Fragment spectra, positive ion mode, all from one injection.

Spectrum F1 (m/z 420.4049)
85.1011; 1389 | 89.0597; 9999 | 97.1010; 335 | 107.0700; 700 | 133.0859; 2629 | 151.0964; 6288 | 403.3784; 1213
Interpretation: Precursor loses NH3 to 403.3784. Tentatively 2-[2-(2-octadecoxyethoxy)ethoxy]ethanol, CCCCCCCCCCCCCCCCCCOCCOCCOCCO or a related isomer (C24H50O4, [M+NH4]+). Class: Organooxygen compounds. (p = 0.66). RT 374 s.
Chance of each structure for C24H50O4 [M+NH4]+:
2-[2-(2-octadecoxyethoxy)ethoxy]ethanol, CCCCCCCCCCCCCCCCCCOCCOCCOCCO: 66%
CC(C)CCCCCCCCCCCCCCCOCCOCCOCCO (in silico): 3%
other: 31%

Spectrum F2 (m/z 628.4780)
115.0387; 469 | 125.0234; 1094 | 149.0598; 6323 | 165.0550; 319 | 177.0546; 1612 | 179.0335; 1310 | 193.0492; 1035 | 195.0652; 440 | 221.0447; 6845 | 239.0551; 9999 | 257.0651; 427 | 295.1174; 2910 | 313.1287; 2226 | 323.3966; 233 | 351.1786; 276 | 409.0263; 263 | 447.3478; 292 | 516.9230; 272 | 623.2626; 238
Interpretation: Ion formula probably C35H66NO8+. (p = 0.64). RT 381 s.

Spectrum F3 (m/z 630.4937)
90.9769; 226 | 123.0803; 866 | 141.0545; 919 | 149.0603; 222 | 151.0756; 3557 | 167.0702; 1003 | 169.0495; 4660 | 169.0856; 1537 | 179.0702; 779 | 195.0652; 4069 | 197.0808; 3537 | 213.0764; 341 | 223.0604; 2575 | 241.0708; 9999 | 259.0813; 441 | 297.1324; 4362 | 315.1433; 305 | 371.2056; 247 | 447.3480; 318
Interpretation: Likely formula C35H64O8 ([M+NH4]+, ion C35H68NO8+). (p = 0.82). RT 383 s.

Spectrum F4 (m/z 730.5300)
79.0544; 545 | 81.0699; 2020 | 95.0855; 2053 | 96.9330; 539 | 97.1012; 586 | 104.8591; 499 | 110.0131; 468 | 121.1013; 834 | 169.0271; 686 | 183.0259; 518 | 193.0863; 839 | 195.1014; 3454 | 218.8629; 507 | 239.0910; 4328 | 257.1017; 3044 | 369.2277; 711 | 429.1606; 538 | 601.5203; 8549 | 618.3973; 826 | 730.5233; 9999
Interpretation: Small ions: 121.1013 C9H13+, 95.0855 C7H11+, 81.0699 C6H9+. Tentative formulas, best first: C43H72NO8+ (score 0.09, explains 76%). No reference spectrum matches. RT 383 s.

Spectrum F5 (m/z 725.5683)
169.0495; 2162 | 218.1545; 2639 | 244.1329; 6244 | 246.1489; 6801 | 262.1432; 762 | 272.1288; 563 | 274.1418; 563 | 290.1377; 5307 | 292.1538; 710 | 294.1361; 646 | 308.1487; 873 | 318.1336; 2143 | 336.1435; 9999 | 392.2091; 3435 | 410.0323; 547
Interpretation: Tentative formulas, best first: C41H77N2O8+ (score 0.17, explains 97%). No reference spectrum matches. RT 383 s.

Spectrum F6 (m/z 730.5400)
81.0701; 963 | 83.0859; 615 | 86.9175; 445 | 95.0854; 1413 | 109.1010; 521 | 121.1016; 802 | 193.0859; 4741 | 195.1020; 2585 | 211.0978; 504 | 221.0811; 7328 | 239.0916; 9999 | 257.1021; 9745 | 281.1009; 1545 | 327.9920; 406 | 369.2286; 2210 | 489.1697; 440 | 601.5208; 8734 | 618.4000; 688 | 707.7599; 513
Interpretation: Ion formula probably C40H77NO8P+. A better scan would help confirm this. (p = 0.81). RT 385 s.

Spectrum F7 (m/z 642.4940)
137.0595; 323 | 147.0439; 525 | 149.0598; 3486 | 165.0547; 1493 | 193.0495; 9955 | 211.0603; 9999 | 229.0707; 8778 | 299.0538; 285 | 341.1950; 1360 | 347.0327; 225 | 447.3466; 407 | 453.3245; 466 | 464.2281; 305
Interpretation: Fragment formulas: 341.1950 C18H29O6+, 229.0707 C10H13O6+, 211.0603 C10H11O5+, 193.0495 C10H9O4+, 165.0547 C9H9O3+, 149.0598 C9H9O2+. Ion formula probably C36H68NO8+. (p = 0.67). RT 387 s.
Chance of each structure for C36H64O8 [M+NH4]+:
CC(C)CCCCCCCCCCOC(=O)C1CC(C(=O)O)C(C(=O)O)CC1C(=O)OCCCCCCCCCCC(C)C: 11%
other: 89%

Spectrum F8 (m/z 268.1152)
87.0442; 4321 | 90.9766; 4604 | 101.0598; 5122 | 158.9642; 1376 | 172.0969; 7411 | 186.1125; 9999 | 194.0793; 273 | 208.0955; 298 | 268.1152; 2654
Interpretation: Likely formula C11H19NO5 ([M+Na]+, ion C11H19NNaO5+). This ion alone may not settle the call. (p = 0.78). RT 388 s.

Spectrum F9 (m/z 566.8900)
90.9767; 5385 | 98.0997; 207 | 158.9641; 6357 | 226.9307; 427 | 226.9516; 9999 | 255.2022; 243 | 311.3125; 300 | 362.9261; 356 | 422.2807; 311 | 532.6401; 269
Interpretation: Likely inorganic or metal-containing ion. (p = 0.80). RT 392 s.

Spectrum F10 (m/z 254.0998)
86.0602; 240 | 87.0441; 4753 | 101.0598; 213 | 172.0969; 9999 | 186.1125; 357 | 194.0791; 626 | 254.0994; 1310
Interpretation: Fragment formulas: 172.0969 C8H14NO3+, 87.0441 C4H7O2+. [M+Na]+ of C10H17NO5; best candidate, uncertain: 2-[acetyl(2-acetyloxyethyl)amino]ethyl acetate, CC(=O)OCCN(CCOC(C)=O)C(C)=O. Class: Carboxylic acids and derivatives. (p = 0.65). RT 395 s.
Chance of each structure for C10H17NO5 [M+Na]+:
2-[acetyl(2-acetyloxyethyl)amino]ethyl acetate, CC(=O)OCCN(CCOC(C)=O)C(C)=O: 65%
other: 35%

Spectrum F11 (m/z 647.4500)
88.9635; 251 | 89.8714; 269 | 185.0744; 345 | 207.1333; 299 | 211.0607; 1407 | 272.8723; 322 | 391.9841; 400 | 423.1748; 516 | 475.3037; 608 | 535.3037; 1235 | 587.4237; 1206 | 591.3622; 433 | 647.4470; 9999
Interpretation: Ion formula C36H64NaO8+; adduct and structure open. A better scan would help confirm this. RT 396 s.

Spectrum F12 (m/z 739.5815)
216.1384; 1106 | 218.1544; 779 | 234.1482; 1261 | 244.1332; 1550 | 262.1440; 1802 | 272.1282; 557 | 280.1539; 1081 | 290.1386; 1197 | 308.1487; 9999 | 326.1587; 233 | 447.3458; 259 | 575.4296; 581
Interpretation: Tentative formulas, best first: C42H79N2O8+ (score 0.15, explains 96%). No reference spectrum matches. RT 397 s.

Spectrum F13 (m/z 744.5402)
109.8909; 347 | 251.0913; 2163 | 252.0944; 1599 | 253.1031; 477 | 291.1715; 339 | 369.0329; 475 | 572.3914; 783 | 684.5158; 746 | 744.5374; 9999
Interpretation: Precursor loses C2H4O2 to 684.5158. Tentative formulas, best first: C37H79NO11P+ (score 0.25, explains 92%). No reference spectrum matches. RT 397 s.

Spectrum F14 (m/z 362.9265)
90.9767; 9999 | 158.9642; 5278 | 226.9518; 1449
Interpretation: Probably not a sample metabolite as such: salt cluster ion, C5H5O10Na6+. (p = 0.94). RT 398 s.

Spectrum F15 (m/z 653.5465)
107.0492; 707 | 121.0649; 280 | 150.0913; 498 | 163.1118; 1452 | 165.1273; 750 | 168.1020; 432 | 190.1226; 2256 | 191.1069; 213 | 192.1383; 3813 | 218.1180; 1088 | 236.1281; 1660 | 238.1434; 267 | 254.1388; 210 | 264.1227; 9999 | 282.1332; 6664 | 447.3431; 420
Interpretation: Tentative formulas, best first: C38H73N2O6+ (score 0.23, explains 100%). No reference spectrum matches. RT 399 s.

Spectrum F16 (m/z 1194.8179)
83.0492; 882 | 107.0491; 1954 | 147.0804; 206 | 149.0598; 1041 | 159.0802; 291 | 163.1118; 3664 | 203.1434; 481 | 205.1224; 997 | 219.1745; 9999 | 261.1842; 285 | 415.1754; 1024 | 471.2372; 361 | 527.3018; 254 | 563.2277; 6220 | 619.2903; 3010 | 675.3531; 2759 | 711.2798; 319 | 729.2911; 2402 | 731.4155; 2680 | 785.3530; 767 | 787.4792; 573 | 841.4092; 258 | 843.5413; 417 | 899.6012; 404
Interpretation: [M+NH4]+ of C73H108O12, probably Antioxidant 1010, CC(C)(C)c1cc(CCC(=O)OCC(COC(=O)CCc2cc(C(C)(C)C)c(O)c(C(C)(C)C)c2)(COC(=O)CCc2cc(C(C)(C)C)c(O)c(C(C)(C)C)c2)COC(=O)CCc2cc(C(C)(C)C)c(O)c(C(C)(C)C)c2)cc(C(C)(C)C)c1O. (p = 0.85). RT 402 s.
Chance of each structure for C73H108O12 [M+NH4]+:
Antioxidant 1010, CC(C)(C)c1cc(CCC(=O)OCC(COC(=O)CCc2cc(C(C)(C)C)c(O)c(C(C)(C)C)c2)(COC(=O)CCc2cc(C(C)(C)C)c(O)c(C(C)(C)C)c2)COC(=O)CCc2cc(C(C)(C)C)c(O)c(C(C)(C)C)c2)cc(C(C)(C)C)c1O: 85%
other: 15%

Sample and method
Acquired on: Q-Exactive
Study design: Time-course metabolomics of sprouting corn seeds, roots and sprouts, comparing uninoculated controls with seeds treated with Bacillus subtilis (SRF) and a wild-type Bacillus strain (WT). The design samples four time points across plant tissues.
Run type: blank
Data set: Corn Time Laps II
Tags: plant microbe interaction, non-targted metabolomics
